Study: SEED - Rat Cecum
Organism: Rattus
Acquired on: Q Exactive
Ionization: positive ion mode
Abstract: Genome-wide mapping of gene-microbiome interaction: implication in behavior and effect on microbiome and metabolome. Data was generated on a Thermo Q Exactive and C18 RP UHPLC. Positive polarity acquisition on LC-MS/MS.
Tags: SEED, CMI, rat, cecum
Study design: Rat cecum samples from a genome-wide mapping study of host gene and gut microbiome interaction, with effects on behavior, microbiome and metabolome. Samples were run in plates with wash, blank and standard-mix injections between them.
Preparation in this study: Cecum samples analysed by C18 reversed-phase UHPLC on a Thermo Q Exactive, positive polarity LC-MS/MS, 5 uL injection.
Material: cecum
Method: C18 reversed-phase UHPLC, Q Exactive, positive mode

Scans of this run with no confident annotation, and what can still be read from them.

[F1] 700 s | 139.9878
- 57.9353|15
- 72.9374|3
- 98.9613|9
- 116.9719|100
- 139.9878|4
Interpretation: Reads as inorganic or metal-containing ion.

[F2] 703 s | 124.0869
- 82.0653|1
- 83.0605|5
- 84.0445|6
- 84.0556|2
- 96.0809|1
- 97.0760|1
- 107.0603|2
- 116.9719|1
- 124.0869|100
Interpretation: Composition C6H10N3+; not identified further. Class: Diazines.

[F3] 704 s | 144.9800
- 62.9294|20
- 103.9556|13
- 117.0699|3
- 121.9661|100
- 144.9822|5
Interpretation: Reads as inorganic or metal-containing ion. A better scan would help confirm this.

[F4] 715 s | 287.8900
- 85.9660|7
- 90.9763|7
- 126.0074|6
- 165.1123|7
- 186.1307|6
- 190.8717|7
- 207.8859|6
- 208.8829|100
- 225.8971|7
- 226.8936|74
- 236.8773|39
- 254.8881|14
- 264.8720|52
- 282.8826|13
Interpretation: Reads as inorganic or metal-containing ion.

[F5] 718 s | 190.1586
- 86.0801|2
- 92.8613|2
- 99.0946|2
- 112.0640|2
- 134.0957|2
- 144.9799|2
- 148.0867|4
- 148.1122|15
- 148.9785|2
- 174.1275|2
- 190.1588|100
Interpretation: Best ion formula, uncertain: C13H20N+.
Structure candidates for C13H19N [M+H]+, most likely first: 3,4,7,8-tetramethyl-1,2,3,4-tetrahydroquinoline, Cc1ccc2c(c1C)NCC(C)C2C (0.09) | 4,6,7,8-tetramethyl-1,2,3,4-tetrahydroquinoline, Cc1cc2c(c(C)c1C)NCCC2C (0.04) | none of these (0.87)

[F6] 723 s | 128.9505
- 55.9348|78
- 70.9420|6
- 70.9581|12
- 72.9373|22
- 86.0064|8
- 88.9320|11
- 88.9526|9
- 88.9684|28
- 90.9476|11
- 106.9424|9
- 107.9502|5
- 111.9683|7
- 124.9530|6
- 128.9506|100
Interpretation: Reads as inorganic or metal-containing ion.

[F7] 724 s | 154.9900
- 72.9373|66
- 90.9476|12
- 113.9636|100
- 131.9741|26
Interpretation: Reads as inorganic or metal-containing ion.

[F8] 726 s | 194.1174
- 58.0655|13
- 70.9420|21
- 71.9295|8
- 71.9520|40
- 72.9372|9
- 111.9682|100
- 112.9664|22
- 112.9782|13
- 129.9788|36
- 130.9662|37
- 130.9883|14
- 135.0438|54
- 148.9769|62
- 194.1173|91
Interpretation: Likely formula C11H16NO2 ([M]+, ion C11H16NO2+). Much of the strong signal is not assigned to this ion.
